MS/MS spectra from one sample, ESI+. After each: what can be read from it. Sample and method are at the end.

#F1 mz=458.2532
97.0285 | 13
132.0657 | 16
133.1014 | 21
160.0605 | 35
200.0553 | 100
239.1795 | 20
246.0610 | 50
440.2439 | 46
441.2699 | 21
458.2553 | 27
Best ion formula, uncertain: C26H36NO6+. Elutes at 9.7 min.
Ranked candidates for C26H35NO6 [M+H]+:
  Lactimidomycin, CC(=CC(C)C(=O)CC(O)CC1CC(=O)NC(=O)C1)C1OC(=O)C=CCCC=CC=CC1C, p=0.14
  none of these, p=0.86
Peaks:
  97.0285 C5H5O2+
  132.0657 C5H10NO3+
  160.0605 C6H10NO4+
  200.0553 C8H10NO5+
  239.1795 C18H23+
  440.2439 C26H34NO5+ (loss of H2O)
  458.2553 C26H36NO6+ (precursor)

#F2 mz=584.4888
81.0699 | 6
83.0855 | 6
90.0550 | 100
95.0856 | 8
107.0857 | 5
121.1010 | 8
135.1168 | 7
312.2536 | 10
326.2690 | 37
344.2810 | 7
Best ion formula, uncertain: C34H66NO6+. Class: Carboxylic acids and derivatives. Elutes at 11.8 min.
Peaks:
  81.0699 C6H9+
  83.0855 C6H11+
  90.0550 C3H8NO2+
  95.0856 C7H11+
  107.0857 C8H11+
  135.1168 C10H15+
  312.2536 C18H34NO3+
  326.2690 C19H36NO3+

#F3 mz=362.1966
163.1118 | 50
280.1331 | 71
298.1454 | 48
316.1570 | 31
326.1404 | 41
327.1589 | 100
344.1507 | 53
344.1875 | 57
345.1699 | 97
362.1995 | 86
Candidate ion formulas, none certain: C20H28NO5+ (60% of fragment height). Assuming C20H28NO5+: peaks explained: 345.1699 C20H25O5+, 327.1589 C20H23O4+, 280.1331 C18H18NO2+, 163.1118 C11H15O+. Precursor loses NH3 to 345.1699, H2O + NH3 to 327.1589. Elutes at 5.7 min.

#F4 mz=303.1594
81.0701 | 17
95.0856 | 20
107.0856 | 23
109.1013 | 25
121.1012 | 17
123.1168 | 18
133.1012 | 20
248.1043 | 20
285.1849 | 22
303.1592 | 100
Composition C18H23O4+; not identified further. A better scan would help confirm this. Elutes at 9.6 min.
Peaks:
  81.0701 C6H9+
  95.0856 C7H11+
  107.0856 C8H11+ (loss of C10H12O4)
  109.1013 C8H13+ (loss of C10H10O4)
  123.1168 C9H15+ (loss of C9H8O4)
  248.1043 C14H16O4+•
  303.1592 C18H23O4+ (precursor)

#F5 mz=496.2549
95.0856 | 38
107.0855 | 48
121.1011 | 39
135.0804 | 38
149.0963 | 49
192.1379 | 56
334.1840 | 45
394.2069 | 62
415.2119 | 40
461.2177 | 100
Best ion formula, uncertain: C25H38NO9+. Elutes at 7.8 min.
Peaks:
  95.0856 C7H11+
  107.0855 C8H11+
  149.0963 C10H13O+
  192.1379 C12H18NO+
  394.2069 C17H32NO9+ (loss of C8H6)
  415.2119 C24H31O6+ (loss of CH7NO3)
  461.2177 C25H33O8+ (loss of H2O + NH3)

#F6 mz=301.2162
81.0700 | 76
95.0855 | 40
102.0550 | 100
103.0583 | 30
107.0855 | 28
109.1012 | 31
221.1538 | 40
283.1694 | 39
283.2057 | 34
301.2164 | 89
Composition C20H29O2+; not identified further. Elutes at 9.4 min.
Peaks:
  81.0700 C6H9+
  95.0855 C7H11+
  107.0855 C8H11+ (loss of C12H18O2)
  109.1012 C8H13+ (loss of C12H16O2)
  221.1538 C14H21O2+ (loss of C6H8)
  283.2057 C20H27O+ (loss of H2O)
  301.2164 C20H29O2+ (precursor)

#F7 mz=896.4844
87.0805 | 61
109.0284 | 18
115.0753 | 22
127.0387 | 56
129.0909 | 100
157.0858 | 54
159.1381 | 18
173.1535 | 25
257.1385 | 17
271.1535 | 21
Low-mass fragments fit 173.1535 C10H21O2+, 159.1381 C9H19O2+, 157.0858 C8H13O3+, 129.0909 C7H13O2+, 127.0387 C6H7O3+, 115.0753 C6H11O2+, 109.0284 C6H5O2+, 87.0805 C5H11O+. Elutes at 10.9 min.

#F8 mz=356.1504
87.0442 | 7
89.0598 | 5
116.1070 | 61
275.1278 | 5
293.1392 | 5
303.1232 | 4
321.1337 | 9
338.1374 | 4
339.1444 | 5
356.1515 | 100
Candidate ion formulas, none certain: C20H22NO5+ (72% of fragment height). Top candidate: [M+H]+ of C20H21NO5. Assuming C20H22NO5+: peaks explained: 303.1232 C17H19O5+, 275.1278 C16H19O4+, 116.1070 C6H14NO+, 87.0442 C4H7O2+. Elutes at 4.3 min.

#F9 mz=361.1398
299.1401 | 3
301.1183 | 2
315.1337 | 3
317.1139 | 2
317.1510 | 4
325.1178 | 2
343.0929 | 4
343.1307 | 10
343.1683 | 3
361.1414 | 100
Best ion formula, uncertain: C18H21N2O6+. Elutes at 2.8 min.

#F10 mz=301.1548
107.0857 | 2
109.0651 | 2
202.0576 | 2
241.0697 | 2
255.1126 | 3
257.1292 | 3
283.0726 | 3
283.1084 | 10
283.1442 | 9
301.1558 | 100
Composition C17H21N2O3+; not identified further. Elutes at 4.3 min.
Peaks:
  107.0857 C8H11+ (loss of C9H10N2O3)
  109.0651 C7H9O+ (loss of C10H12N2O2)
  255.1126 C15H15N2O2+ (loss of C2H6O)
  257.1292 C15H17N2O2+ (loss of C2H4O)
  283.1442 C17H19N2O2+ (loss of H2O)
  301.1558 C17H21N2O3+ (precursor)

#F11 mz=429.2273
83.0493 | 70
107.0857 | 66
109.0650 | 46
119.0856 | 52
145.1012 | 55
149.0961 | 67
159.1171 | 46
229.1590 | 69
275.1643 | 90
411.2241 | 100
C25H33O6+; most likely C25H32O6 as [M+H]+. No structure assigned. Elutes at 8.1 min.
Peaks:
  83.0493 C5H7O+
  107.0857 C8H11+
  109.0650 C7H9O+
  119.0856 C9H11+
  145.1012 C11H13+
  149.0961 C10H13O+
  159.1171 C12H15+
  229.1590 C16H21O+
  275.1643 C17H23O3+ (loss of C8H10O3)

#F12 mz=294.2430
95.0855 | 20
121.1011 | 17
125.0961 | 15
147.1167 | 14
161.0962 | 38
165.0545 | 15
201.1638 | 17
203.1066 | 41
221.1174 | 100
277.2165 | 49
C18H32NO2+; most likely C18H28O2 as [M+NH4]+. No structure assigned. Elutes at 10.6 min.
Peaks:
  95.0855 C7H11+ (loss of C11H21NO2)
  125.0961 C8H13O+ (loss of C10H19NO)
  147.1167 C11H15+ (loss of C7H17NO2)
  161.0962 C11H13O+ (loss of C7H19NO)
  201.1638 C15H21+ (loss of C3H11NO2)
  277.2165 C18H29O2+ (loss of NH3)

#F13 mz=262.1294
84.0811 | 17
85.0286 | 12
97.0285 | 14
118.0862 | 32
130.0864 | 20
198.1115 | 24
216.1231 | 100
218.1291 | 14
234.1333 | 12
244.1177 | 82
Candidate ion formulas, none certain: C11H20NO6+ (75% of fragment height). Top candidate: [M+H]+ of C11H19NO6. Assuming C11H20NO6+: peaks explained: 244.1177 C11H18NO5+, 234.1333 C10H20NO5+, 216.1231 C10H18NO4+, 198.1115 C10H16NO3+, 130.0864 C6H12NO2+, 118.0862 C5H12NO2+, 97.0285 C5H5O2+, 85.0286 C4H5O2+, 84.0811 C5H10N+. Precursor loses H2O to 244.1177, CO to 234.1333, CH2O2 to 216.1231, C5H8O4 to 130.0864. Elutes at 0.9 min.

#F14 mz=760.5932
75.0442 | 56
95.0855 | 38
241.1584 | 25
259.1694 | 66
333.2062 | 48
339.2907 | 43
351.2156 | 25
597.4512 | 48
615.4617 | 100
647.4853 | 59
Low-mass fragments fit 95.0855 C7H11+, 75.0442 C3H7O2+. Elutes at 12.5 min.

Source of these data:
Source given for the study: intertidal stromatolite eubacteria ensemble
MS platform: Q Exactive
Study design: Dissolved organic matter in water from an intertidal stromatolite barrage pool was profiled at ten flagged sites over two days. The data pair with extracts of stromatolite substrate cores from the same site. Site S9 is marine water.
Site: S4
Method: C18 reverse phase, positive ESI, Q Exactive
Setting: stromatolite barrage pool
Material: pool water (dissolved organic matter)
Title: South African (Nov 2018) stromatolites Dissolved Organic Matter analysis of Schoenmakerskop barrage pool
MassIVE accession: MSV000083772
